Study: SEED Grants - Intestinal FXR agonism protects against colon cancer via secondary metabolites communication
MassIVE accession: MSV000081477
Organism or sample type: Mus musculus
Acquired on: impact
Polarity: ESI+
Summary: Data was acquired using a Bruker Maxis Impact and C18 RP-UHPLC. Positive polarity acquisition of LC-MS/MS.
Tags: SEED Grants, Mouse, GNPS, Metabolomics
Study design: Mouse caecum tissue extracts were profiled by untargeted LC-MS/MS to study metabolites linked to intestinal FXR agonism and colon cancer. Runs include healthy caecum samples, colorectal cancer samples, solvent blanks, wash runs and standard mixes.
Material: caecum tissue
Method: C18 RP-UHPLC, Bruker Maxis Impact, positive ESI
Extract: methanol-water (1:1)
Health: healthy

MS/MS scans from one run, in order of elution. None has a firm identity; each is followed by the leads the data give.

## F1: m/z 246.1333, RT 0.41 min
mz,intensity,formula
184.097,100,C9H14NO3+ (loss of C2H6O2)
200.128,60,C10H18NO3+ (loss of CH2O2)
84.044,50,C4H6NO+
182.119,38,
140.106,30,C8H14NO+
132.067,30,
138.053,26,
230.104,20,
144.067,20,
156.102,18,C8H14NO2+ (loss of C3H6O3)
116.070,17,C5H10NO2+
128.105,17,
184.134,17,C10H18NO2+ (loss of CH2O3)
86.098,16,C5H12N+
87.032,16,
131.055,16,
130.051,16,C5H8NO3+
136.074,16,
110.096,15,C7H12N+
118.085,13,C5H12NO2+
137.108,13,
219.034,12,
139.054,12,
127.052,12,
158.117,12,C8H16NO2+ (loss of C3H4O3)
141.112,11,
100.049,11,
212.093,10,C10H14NO4+ (loss of CH6O)
136.109,10,
172.074,10,
100.077,9,
185.097,9,
102.055,9,C4H8NO2+
165.115,9,
138.091,9,C8H12NO+
102.090,8,
Tentatively CC(C)CC(C(=O)O)N1CC(O)CC1C(=O)O or a related isomer (C11H19NO5, [M+H]+). Estimated probability 0.54.
Candidates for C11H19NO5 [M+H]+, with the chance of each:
- CC(C)CC(C(=O)O)N1CC(O)CC1C(=O)O: 0.54
- CCC(C)C(C(=O)O)N1CC(O)CC1C(=O)O (in silico): 0.09
- not listed: 0.37

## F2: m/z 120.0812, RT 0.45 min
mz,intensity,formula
103.055,100,C8H7+ (loss of NH3)
91.055,37,C7H7+ (loss of CH3N)
102.048,14,
118.065,8,
120.083,8,
104.057,6,
92.059,3,
The ion is C8H10N+. This scan alone may not settle the call. Estimated probability 0.98.

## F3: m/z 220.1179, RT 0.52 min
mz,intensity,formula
130.065,100,C9H8N+ (loss of H10O5)
132.044,87,C8H6NO+ (loss of CH12O4)
142.063,72,
124.076,55,C7H10NO+ (loss of C2H8O4)
202.143,41,
202.108,38,C9H16NO4+ (loss of H2O)
96.084,37,
158.060,34,
115.052,34,
145.076,26,
157.077,23,
146.084,21,
142.085,20,
153.041,16,
184.129,15,
175.090,14,
184.104,14,
95.051,14,
90.064,12,
132.081,12,
159.067,9,
176.071,9,
149.072,9,
102.058,9,
141.016,9,
103.053,9,
120.088,9,
86.105,8,
142.120,8,
104.050,8,C7H6N+
154.123,8,
99.069,8,
203.149,8,
136.049,8,
146.067,7,
160.076,7,
Likely pantothenic acid, CC(C)(CO)C(O)C(=O)NCCC(=O)O (C9H17NO5, [M+H]+). This scan alone may not settle the call. Estimated probability 0.75.
Candidates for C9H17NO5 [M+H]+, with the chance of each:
- pantothenic acid, CC(C)(CO)C(O)C(=O)NCCC(=O)O: 0.75
- not listed: 0.25
